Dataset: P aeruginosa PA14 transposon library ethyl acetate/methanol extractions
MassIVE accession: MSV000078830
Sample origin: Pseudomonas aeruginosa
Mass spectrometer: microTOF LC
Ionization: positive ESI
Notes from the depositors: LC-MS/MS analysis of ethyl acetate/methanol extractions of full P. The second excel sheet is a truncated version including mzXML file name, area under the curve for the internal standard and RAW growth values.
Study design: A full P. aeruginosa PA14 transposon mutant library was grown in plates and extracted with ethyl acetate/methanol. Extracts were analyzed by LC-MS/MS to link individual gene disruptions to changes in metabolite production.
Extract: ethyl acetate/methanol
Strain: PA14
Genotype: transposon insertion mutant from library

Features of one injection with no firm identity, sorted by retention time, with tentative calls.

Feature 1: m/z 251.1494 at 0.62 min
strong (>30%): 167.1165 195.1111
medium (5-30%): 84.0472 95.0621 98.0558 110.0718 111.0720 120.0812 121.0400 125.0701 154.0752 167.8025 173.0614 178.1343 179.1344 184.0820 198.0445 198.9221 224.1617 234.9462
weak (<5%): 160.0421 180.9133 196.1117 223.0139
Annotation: Likely formula C12H18N4O2 ([M+H]+, ion C12H19N4O2+). Likely class: Carboxylic acids and derivatives. This scan alone may not settle the call.
Peaks:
m/z 95.0621 C5H7N2+
m/z 110.0718 C5H8N3+
m/z 120.0812 C8H10N+
m/z 121.0400 C6H5N2O+
m/z 125.0701 C6H9N2O+
m/z 167.1165 C9H15N2O+
m/z 178.1343 C10H16N3+
m/z 195.1111 C10H15N2O2+
Structure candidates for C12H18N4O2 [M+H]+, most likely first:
Cyclo(histidyl-leucyl), CC(C)CC1NC(=O)C(Cc2cnc[nH]2)NC1=O: 30%
other: 70%

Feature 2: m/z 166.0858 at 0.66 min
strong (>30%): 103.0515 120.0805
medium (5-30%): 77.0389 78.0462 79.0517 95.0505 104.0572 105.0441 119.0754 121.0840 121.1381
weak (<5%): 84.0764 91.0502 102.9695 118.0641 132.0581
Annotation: Tentatively Phenylalanine, NC(Cc1ccccc1)C(=O)O (C9H11NO2, [M+H]+). This scan alone may not settle the call.
Peaks:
m/z 77.0389 C6H5+
m/z 95.0505 C6H7O+
m/z 120.0805 C8H10N+
Structure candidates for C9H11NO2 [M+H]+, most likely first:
Phenylalanine, NC(Cc1ccccc1)C(=O)O: 55%
other: 45%

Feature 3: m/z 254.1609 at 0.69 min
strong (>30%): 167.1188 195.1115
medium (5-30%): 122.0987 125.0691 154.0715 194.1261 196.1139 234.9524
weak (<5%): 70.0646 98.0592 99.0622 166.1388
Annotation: [M+H]+ of C11H19N5O2; a weak lead is Verpacamide A, NC(N)=NCCCC1NC(=O)C2CCCN2C1=O or something close to it.
Peaks:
m/z 98.0592 C5H8NO+
m/z 154.0715 C5H8N5O+
m/z 167.1188 C9H15N2O+
Structure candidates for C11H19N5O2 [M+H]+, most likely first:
Verpacamide A, NC(N)=NCCCC1NC(=O)C2CCCN2C1=O: 66%
other: 34%

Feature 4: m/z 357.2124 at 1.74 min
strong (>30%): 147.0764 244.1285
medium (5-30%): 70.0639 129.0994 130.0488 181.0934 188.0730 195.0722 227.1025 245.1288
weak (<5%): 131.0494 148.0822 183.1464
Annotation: [M+H]+ of C16H28N4O5; a weak lead is Ile-Pro-Gln, CCC(C)C(N)C(=O)N1CCCC1C(=O)NC(CCC(N)=O)C(=O)O or something close to it.
Peaks:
m/z 70.0639 C4H8N+
m/z 130.0488 C5H8NO3+
m/z 147.0764 C5H11N2O3+
m/z 181.0934 C4H13N4O4+
m/z 195.0722 C4H11N4O5+
m/z 227.1025 C10H15N2O4+
m/z 244.1285 C10H18N3O4+
Structure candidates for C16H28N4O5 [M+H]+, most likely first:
Ile-Pro-Gln, CCC(C)C(N)C(=O)N1CCCC1C(=O)NC(CCC(N)=O)C(=O)O: 38%
Leu-Pro-Gln, CC(C)CC(N)C(=O)N1CCCC1C(=O)NC(CCC(N)=O)C(=O)O: 20%
other: 42%

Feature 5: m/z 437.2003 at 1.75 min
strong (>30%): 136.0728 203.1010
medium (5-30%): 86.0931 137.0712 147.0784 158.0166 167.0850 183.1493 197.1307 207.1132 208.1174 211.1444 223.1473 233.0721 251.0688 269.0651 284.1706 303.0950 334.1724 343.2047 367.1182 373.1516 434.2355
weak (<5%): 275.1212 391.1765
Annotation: Likely formula C20H28N4O7 ([M+H]+, ion C20H29N4O7+). This scan alone may not settle the call.
Peaks:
m/z 137.0712 C7H9N2O+
m/z 167.0850 C13H11+
m/z 183.1493 C10H19N2O+
m/z 203.1010 C8H15N2O4+
m/z 207.1132 C11H15N2O2+
m/z 211.1444 C11H19N2O2+
m/z 223.1473 C17H19+
m/z 233.0721 C15H9N2O+
m/z 251.0688 C11H11N2O5+
m/z 269.0651 C12H13O7+
m/z 275.1212 C11H19N2O6+
m/z 373.1516 C18H21N4O5+
Structure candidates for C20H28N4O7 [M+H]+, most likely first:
CC(N)C(=O)NC(Cc1ccc(O)cc1)C(=O)N1CCCC1C(=O)NC(CO)C(=O)O (in silico): 15%
other: 85%

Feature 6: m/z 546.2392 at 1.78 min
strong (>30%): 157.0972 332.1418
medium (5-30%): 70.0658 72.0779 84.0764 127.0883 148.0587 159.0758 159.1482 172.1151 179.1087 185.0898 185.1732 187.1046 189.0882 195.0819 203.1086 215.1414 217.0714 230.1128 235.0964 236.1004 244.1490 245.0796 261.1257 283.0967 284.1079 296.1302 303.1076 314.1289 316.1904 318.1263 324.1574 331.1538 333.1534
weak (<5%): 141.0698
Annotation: Likely formula C22H35N5O11 ([M+H]+, ion C22H36N5O11+). Likely class: Polypeptides. This scan alone may not settle the call.
Peaks:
m/z 70.0658 C4H8N+
m/z 127.0883 C6H11N2O+
m/z 141.0698 C11H9+
m/z 157.0972 C7H13N2O2+
m/z 159.0758 C6H11N2O3+
m/z 159.1482 C8H19N2O+
m/z 179.1087 C11H15O2+
m/z 189.0882 C7H13N2O4+
m/z 195.0819 C14H11O+
m/z 203.1086 C13H15O2+
m/z 230.1128 C9H16N3O4+
m/z 296.1302 C18H18NO3+
m/z 303.1076 C13H19O8+
m/z 314.1289 C8H20N5O8+
m/z 316.1904 C19H26NO3+
Structure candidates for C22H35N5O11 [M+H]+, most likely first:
CC(C)C(NC(=O)C(N)CC(=O)O)C(=O)N1CCCC1C(=O)NC(CO)C(=O)NC(CCC(=O)O)C(=O)O (in silico): 17%
other: 83%

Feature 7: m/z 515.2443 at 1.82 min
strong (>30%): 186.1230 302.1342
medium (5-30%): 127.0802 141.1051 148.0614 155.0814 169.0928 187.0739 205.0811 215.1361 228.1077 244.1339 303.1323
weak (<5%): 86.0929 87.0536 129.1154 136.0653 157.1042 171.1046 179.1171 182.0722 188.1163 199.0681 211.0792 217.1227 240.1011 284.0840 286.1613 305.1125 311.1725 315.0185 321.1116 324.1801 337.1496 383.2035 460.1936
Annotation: Likely formula C21H34N6O9 ([M+H]+, ion C21H35N6O9+). This scan alone may not settle the call.
Peaks:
m/z 155.0814 C7H11N2O2+
m/z 179.1171 C10H15N2O+
m/z 186.1230 C8H16N3O2+
m/z 244.1339 C15H18NO2+
m/z 284.0840 C6H14N5O8+
m/z 286.1613 C9H24N3O7+
m/z 383.2035 C16H27N6O5+
Structure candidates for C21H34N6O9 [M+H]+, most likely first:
CC(C)C(NC(=O)C(N)CC(N)=O)C(=O)N1CCCC1C(=O)NCC(=O)NC(CCC(=O)O)C(=O)O (in silico): 17%
other: 83%

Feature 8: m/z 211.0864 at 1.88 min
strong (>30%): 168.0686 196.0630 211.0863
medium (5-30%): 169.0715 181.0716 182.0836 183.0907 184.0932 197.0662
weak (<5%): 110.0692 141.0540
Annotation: Best ion formula, uncertain: C13H11N2O+. This scan alone may not settle the call.
Peaks:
m/z 183.0907 C12H11N2+
m/z 211.0863 precursor
Structure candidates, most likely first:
Pyocyanin, C[n+]1c2ccccc2nc2c([O-])cccc21 as [M+H]+: 38%
C[n+]1c2ccccc2nc2cc(O)ccc21 as [M]+: 5%
other: 57%

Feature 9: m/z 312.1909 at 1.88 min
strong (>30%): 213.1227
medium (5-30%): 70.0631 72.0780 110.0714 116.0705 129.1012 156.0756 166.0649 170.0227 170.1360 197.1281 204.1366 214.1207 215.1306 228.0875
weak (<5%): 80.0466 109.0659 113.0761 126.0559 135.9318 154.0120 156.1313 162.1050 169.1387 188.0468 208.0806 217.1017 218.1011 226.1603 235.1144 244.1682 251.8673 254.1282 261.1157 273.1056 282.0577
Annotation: [M+H]+ of C15H25N3O4; probably Val-pro-pro, CC(C)C(N)C(=O)N1CCCC1C(=O)N1CCCC1C(=O)O or a near isomer.
Peaks:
m/z 110.0714 C5H8N3+
m/z 116.0705 C5H10NO2+
m/z 126.0559 C6H8NO2+
m/z 129.1012 C6H13N2O+
m/z 156.0756 C6H10N3O2+
m/z 166.0649 C12H8N+
m/z 197.1281 C10H17N2O2+
m/z 213.1227 C10H17N2O3+
m/z 244.1682 C11H22N3O3+
Structure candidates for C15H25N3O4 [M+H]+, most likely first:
Val-pro-pro, CC(C)C(N)C(=O)N1CCCC1C(=O)N1CCCC1C(=O)O: 43%
CCCC(N)C(=O)N1CCCC1C(=O)N1CCCC1C(=O)O (in silico): 4%
other: 53%

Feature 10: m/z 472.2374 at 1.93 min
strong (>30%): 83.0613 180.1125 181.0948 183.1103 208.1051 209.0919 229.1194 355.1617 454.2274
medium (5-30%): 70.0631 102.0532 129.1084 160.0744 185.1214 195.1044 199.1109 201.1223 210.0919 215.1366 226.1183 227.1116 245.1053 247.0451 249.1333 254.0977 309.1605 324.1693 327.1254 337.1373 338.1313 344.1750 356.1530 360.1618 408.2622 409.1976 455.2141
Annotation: Likely formula C20H33N5O8 ([M+H]+, ion C20H34N5O8+). This scan alone may not settle the call.
Peaks:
m/z 83.0613 C4H7N2+
m/z 180.1125 C9H14N3O+
m/z 183.1103 C4H15N4O4+
m/z 199.1109 C14H15O+
m/z 201.1223 C9H17N2O3+
m/z 208.1051 C5H14N5O4+
m/z 209.0919 C10H13N2O3+
m/z 210.0919 C14H12NO+
m/z 226.1183 C10H16N3O3+
m/z 229.1194 C10H17N2O4+
m/z 309.1605 C19H21N2O2+
m/z 355.1617 C15H23N4O6+
m/z 356.1530 C14H22N5O6+
m/z 360.1618 C16H26NO8+
m/z 454.2274 C20H32N5O7+
m/z 455.2141 C20H31N4O8+

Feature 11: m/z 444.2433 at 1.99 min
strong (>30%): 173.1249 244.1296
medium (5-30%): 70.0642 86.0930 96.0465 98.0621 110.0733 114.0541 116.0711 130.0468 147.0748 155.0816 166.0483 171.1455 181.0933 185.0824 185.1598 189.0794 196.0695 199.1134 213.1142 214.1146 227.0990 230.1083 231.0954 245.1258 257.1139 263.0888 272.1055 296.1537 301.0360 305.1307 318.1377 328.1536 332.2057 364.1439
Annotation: Likely formula C19H33N5O7 ([M+H]+, ion C19H34N5O7+). This scan alone may not settle the call.
Peaks:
m/z 70.0642 C4H8N+
m/z 114.0541 C5H8NO2+
m/z 116.0711 C5H10NO2+
m/z 155.0816 C7H11N2O2+
m/z 181.0933 C4H13N4O4+
m/z 199.1134 C14H15O+
m/z 227.0990 C5H15N4O6+
m/z 244.1296 C10H18N3O4+
m/z 245.1258 C9H17N4O4+
m/z 257.1139 C11H17N2O5+
m/z 263.0888 C9H15N2O7+
m/z 305.1307 C12H21N2O7+
m/z 318.1377 C11H20N5O6+
Structure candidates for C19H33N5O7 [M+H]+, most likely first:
CC(C)C(NC(=O)C(N)C(C)O)C(=O)N1CCCC1C(=O)NC(CCC(N)=O)C(=O)O (in silico): 6%
CCC(C)C(NC(=O)C(N)CO)C(=O)N1CCCC1C(=O)NC(CCC(N)=O)C(=O)O (in silico): 4%
other: 90%

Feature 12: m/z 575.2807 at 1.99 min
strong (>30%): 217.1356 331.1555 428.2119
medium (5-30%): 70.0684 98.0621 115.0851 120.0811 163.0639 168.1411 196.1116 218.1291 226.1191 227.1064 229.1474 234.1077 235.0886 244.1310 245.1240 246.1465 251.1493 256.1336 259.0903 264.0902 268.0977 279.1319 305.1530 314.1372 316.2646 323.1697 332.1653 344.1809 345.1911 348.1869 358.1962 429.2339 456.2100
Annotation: [M+H]+ of C27H38N6O8; a weak lead is NC(=O)CCC(NC(=O)C1CCCN1C(=O)C1CCCN1C(=O)C(N)Cc1ccccc1)C(=O)NC(CO)C(=O)O or something close to it. This scan alone may not settle the call.
Peaks:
m/z 120.0811 C8H10N+
m/z 196.1116 C14H14N+
m/z 217.1356 C13H17N2O+
m/z 218.1291 C12H16N3O+
m/z 226.1191 C10H16N3O3+
m/z 229.1474 C13H17N4+
m/z 234.1077 C8H16N3O5+
m/z 235.0886 C15H11N2O+
m/z 245.1240 C9H17N4O4+
m/z 256.1336 C16H18NO2+
m/z 264.0902 C14H10N5O+
m/z 268.0977 C16H14NO3+
m/z 316.2646 C21H34NO+
m/z 332.1653 C22H22NO2+
m/z 348.1869 C13H26N5O6+
Structure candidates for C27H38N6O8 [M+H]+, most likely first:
NC(=O)CCC(NC(=O)C1CCCN1C(=O)C1CCCN1C(=O)C(N)Cc1ccccc1)C(=O)NC(CO)C(=O)O: 67%
other: 33%

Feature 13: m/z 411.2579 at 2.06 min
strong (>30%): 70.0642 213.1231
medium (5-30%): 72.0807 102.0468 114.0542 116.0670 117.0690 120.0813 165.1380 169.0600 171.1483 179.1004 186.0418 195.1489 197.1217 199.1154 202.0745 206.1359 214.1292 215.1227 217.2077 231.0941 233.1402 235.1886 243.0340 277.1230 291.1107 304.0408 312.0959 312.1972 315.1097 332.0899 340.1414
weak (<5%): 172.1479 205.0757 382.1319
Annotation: [M+H]+ of C20H34N4O5; a weak lead is CC(C)C(N)C(=O)NC(C(=O)N1CCCC1C(=O)N1CCCC1C(=O)O)C(C)C or something close to it.
Peaks:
m/z 70.0642 C4H8N+
m/z 72.0807 C4H10N+
m/z 114.0542 C5H8NO2+
m/z 120.0813 C8H10N+
m/z 165.1380 C10H17N2+
m/z 169.0600 C7H9N2O3+
m/z 171.1483 C9H19N2O+
m/z 195.1489 C11H19N2O+
m/z 205.0757 C14H9N2+
m/z 213.1231 C10H17N2O3+
m/z 235.1886 C12H27O4+
Structure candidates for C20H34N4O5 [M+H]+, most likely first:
CC(C)C(N)C(=O)NC(C(=O)N1CCCC1C(=O)N1CCCC1C(=O)O)C(C)C: 68%
other: 32%

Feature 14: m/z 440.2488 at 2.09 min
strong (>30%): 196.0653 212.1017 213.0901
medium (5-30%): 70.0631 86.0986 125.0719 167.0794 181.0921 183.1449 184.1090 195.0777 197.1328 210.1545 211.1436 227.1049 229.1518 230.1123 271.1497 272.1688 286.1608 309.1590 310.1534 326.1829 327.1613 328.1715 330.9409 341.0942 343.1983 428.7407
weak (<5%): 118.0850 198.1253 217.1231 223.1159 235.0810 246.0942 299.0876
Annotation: Best ion formula, uncertain: C20H34N5O6+. This scan alone may not settle the call.
Peaks:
m/z 125.0719 C6H9N2O+
m/z 181.0921 C4H13N4O4+
m/z 184.1090 C8H14N3O2+
m/z 195.0777 C9H11N2O3+
m/z 197.1328 C15H17+
m/z 210.1545 C6H20N5O3+
m/z 211.1436 C11H19N2O2+
m/z 212.1017 C9H14N3O3+
m/z 213.0901 C14H13O2+
m/z 217.1231 C14H17O2+
m/z 230.1123 C9H16N3O4+
m/z 235.0810 C10H11N4O3+
m/z 272.1688 C11H22N5O3+
m/z 328.1715 C16H26NO6+
m/z 343.1983 C15H27N4O5+

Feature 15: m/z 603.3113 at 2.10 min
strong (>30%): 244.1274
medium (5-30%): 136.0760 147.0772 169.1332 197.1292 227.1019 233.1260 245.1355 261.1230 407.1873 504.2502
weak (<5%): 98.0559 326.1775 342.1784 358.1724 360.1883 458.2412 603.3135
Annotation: [M+H]+ of C29H42N6O8; probably CC(C)C(N)C(=O)N1CCCC1C(=O)NC(Cc1ccc(O)cc1)C(=O)N1CCCC1C(=O)NC(CCC(N)=O)C(=O)O or a near isomer. This scan alone may not settle the call.
Peaks:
m/z 136.0760 C8H10NO+
m/z 147.0772 C5H11N2O3+
m/z 169.1332 C9H17N2O+
m/z 197.1292 C10H17N2O2+
m/z 261.1230 C14H17N2O3+
m/z 504.2502 C24H34N5O7+
m/z 603.3135 precursor
Structure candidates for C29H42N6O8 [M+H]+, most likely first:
CC(C)C(N)C(=O)N1CCCC1C(=O)NC(Cc1ccc(O)cc1)C(=O)N1CCCC1C(=O)NC(CCC(N)=O)C(=O)O: 73%
other: 27%

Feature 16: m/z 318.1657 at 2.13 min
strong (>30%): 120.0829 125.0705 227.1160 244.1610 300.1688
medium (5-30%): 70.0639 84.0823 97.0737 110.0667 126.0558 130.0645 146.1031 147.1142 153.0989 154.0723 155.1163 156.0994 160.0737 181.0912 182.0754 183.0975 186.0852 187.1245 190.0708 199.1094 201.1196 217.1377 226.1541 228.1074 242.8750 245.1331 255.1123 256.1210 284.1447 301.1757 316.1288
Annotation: Best ion formula, uncertain: C13H24N3O6+. This spectrum alone may not be enough to confirm it. Some main peaks are unassigned, so the spectrum may be mixed.
